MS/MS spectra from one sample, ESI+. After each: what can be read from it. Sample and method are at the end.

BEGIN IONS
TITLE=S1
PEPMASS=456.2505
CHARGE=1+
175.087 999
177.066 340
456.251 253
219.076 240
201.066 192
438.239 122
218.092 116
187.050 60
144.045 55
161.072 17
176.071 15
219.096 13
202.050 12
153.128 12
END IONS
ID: Best ion formula, uncertain: C25H34N3O5+. (p = 0.80). Retention time: 2009 s.
Annotated peaks: 456.251 = C25H34N3O5+ (precursor) | 438.239 = C25H32N3O4+ (H2O lost) | 219.076 = C11H11N2O3+ | 218.092 = C11H12N3O2+ | 201.066 = C11H9N2O2+ | 177.066 = C9H9N2O2+ | 175.087 = C10H11N2O+ | 144.045 = C9H6NO+

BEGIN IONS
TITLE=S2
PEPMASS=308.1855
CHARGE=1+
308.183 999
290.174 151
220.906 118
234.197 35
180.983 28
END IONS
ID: Best ion formula, uncertain: C15H27NNaO4+. (p = 0.51). Retention time: 2031 s.
Annotated peaks: 308.183 = C15H27NNaO4+ (precursor) | 290.174 = C15H25NNaO3+ (H2O lost)

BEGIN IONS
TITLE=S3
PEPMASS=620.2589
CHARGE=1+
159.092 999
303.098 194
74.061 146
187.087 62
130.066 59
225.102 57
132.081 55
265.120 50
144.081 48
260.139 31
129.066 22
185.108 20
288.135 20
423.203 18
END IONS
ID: Small ions: 159.092 C10H11N2+, 132.081 C9H10N+, 130.066 C9H8N+, 74.061 C3H8NO+. Often a marker: 159.092 (tryptophan immonium); isomers are possible. Retention time: 2077 s.

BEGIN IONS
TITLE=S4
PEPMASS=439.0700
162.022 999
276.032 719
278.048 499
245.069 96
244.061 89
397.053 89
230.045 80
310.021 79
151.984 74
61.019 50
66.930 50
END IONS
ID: Ranked ion formulas (unconfirmed): C18H14F3N4O4S+ 0.29. Retention time: 2034 s.

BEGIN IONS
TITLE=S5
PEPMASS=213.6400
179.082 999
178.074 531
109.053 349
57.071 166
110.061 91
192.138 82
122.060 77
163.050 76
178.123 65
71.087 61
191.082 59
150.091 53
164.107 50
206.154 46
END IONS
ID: Unknown. Retention time: 2072 s.

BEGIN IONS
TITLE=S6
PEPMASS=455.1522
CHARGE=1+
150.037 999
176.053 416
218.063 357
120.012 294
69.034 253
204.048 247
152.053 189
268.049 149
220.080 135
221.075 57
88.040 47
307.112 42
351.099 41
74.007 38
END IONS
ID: Small ions: 69.034 C4H5O+. Ranked ion formulas (unconfirmed): C20H27N2O8S+ 0.10. Retention time: 2040 s.

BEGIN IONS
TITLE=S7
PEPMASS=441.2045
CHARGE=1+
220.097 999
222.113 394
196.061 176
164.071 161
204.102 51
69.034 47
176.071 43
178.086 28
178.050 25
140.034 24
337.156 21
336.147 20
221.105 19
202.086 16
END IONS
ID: Best ion formula, uncertain: C24H29N2O6+. (p = 0.75). Retention time: 2050 s.
Annotated peaks: 222.113 = C12H16NO3+ | 220.097 = C12H14NO3+ | 204.102 = C12H14NO2+ | 196.061 = C9H10NO4+ | 176.071 = C10H10NO2+ | 164.071 = C9H10NO2+ | 69.034 = C4H5O+

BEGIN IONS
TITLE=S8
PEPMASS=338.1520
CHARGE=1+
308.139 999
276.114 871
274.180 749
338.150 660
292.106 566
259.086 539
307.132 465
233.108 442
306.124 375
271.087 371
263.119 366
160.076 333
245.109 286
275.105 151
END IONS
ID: Best ion formula, uncertain: C19H20N3O3+. (p = 0.58). Retention time: 2020 s.
Annotated peaks: 338.150 = C19H20N3O3+ (precursor) | 308.139 = C18H18N3O2+ (CH2O lost) | 307.132 = C18H17N3O2+• | 306.124 = C18H16N3O2+ (CH4O lost) | 276.114 = C17H14N3O+ (C2H6O2 lost) | 275.105 = C17H13N3O+• | 271.087 = C18H11N2O+ (CH9NO2 lost) | 263.119 = C17H15N2O+ (C2H5NO2 lost) | 259.086 = C17H11N2O+ (C2H9NO2 lost) | 245.109 = C17H13N2+ (C2H7NO3 lost) | 233.108 = C16H13N2+ | 160.076 = C10H10NO+

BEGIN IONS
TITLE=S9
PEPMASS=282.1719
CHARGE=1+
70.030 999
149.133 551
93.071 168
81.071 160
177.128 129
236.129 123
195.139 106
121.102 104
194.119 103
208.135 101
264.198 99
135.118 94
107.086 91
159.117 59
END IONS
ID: Ion C15H24NO4+, likely [M+H]+ of C15H23NO4; structure open. (p = 0.75). Retention time: 1988 s.
Annotated peaks: 236.129 = C13H18NO3+ (C2H6O lost) | 208.135 = C12H18NO2+ (C3H6O2 lost) | 195.139 = C12H19O2+ (C3H5NO2 lost) | 194.119 = C11H16NO2+ (C4H8O2 lost) | 177.128 = C12H17O+ | 159.117 = C12H15+ | 149.133 = C11H17+ | 135.118 = C10H15+ | 121.102 = C9H13+ | 107.086 = C8H11+ | 93.071 = C7H9+ | 81.071 = C6H9+ | 70.030 = C3H4NO+
Candidates for C15H23NO4 [M+H]+, with the chance of each: O=C(O)CCCCCCCCCCC(=O)c1ncco1 (in silico) (0.11) | none of these (0.89)

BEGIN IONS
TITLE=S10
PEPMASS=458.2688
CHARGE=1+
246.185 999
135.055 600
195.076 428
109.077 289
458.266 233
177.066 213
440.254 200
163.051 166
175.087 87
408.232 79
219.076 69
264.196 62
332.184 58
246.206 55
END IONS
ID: Ion C25H36N3O5+, likely [M+H]+ of C25H35N3O5; structure open. (p = 0.84). Retention time: 2038 s.
Annotated peaks: 458.266 = C25H36N3O5+ (precursor) | 440.254 = C25H34N3O4+ (H2O lost) | 408.232 = C24H30N3O3+ (CH6O2 lost) | 264.196 = C16H26NO2+ | 246.206 = C13H28NO3+ | 246.185 = C16H24NO+ | 219.076 = C11H11N2O3+ | 195.076 = C9H11N2O3+ | 177.066 = C9H9N2O2+ | 175.087 = C10H11N2O+ | 163.051 = C8H7N2O2+ | 135.055 = C7H7N2O+ | 109.077 = C6H9N2+

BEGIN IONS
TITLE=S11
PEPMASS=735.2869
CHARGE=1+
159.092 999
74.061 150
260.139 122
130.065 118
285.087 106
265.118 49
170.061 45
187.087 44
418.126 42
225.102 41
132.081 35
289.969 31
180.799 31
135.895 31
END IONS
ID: Small ions: 159.092 C10H11N2+, 130.065 C9H8N+, 74.061 C3H8NO+. Often a marker: 159.092 (tryptophan immonium); isomers are possible. Retention time: 2049 s.

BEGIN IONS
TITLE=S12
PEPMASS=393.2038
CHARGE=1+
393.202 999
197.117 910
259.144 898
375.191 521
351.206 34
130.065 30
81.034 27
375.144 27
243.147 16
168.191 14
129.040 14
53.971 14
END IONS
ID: Ion C20H29N2O6+, likely [M+H]+ of C20H28N2O6; structure open. (p = 0.85). Retention time: 2080 s.
Annotated peaks: 393.202 = C20H29N2O6+ (precursor) | 375.191 = C20H27N2O5+ (H2O lost) | 259.144 = C15H19N2O2+ | 197.117 = C11H17O3+
Candidates for C20H28N2O6 [M+H]+, with the chance of each: Hunanamycin A, Cc1cc2c3c(c1C)C(C)(C)CCn3c(=O)c(=O)n2CC(O)C(O)C(O)CO (0.48) | Cc1cc2nc(OCC(O)C(O)C(O)CO)c(=O)n3c2c(c1C)C(C)(C)CC3 (0.12) | none of these (0.40)

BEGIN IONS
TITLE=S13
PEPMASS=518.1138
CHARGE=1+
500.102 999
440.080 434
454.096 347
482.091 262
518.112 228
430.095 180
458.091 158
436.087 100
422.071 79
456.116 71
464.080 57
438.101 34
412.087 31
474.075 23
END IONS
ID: Best ion formula, uncertain: C24H24NO10S+. (p = 0.53). Retention time: 2071 s.
Annotated peaks: 518.112 = C24H24NO10S+ (precursor) | 500.102 = C24H22NO9S+ (H2O lost) | 482.091 = C24H20NO8S+ (2 H2O lost) | 464.080 = C24H18NO7S+ (3 H2O lost) | 458.091 = C22H20NO8S+ (C2H4O2 lost) | 454.096 = C23H20NO7S+ (CH2O2 + H2O lost) | 440.080 = C22H18NO7S+ (C2H6O3 lost) | 436.087 = C23H18NO6S+ (CH6O4 lost) | 422.071 = C22H16NO6S+ (C2H8O4 lost)

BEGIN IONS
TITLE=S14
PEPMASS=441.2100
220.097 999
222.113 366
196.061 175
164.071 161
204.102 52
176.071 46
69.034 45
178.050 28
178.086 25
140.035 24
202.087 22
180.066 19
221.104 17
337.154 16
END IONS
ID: Ranked ion formulas (unconfirmed): C17H33N2O11+ 0.38. Retention time: 2040 s.

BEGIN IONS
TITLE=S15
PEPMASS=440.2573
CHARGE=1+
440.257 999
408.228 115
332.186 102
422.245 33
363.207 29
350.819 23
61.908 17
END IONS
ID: Best ion formula, uncertain: C25H34N3O4+. (p = 0.73). Retention time: 1998 s.
Annotated peaks: 440.257 = C25H34N3O4+ (precursor) | 422.245 = C25H32N3O3+ (H2O lost) | 408.228 = C24H30N3O3+ (CH4O lost) | 363.207 = C23H27N2O2+ (C2H7NO2 lost) | 332.186 = C19H26NO4+
Candidates for C25H33N3O4 [M+H]+, with the chance of each: Rubrumline B, C=CC(C)(C)c1[nH]c2ccc(CC(O)C(C)(C)OC)cc2c1C=C1NC(=O)C(C)NC1=O (0.20) | Rubrumazine A, C=CC(C)(C)c1[nH]c2c(CC(O)C(C)(C)OC)cccc2c1C=C1NC(=O)C(C)NC1=O (0.07) | none of these (0.73)

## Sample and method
Species: Streptomyces coelicolor
Mass spectrometer: Diones UltiMate 3000
Preparation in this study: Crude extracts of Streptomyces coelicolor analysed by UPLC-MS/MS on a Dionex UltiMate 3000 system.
Dataset: Streptomyces data August 2019
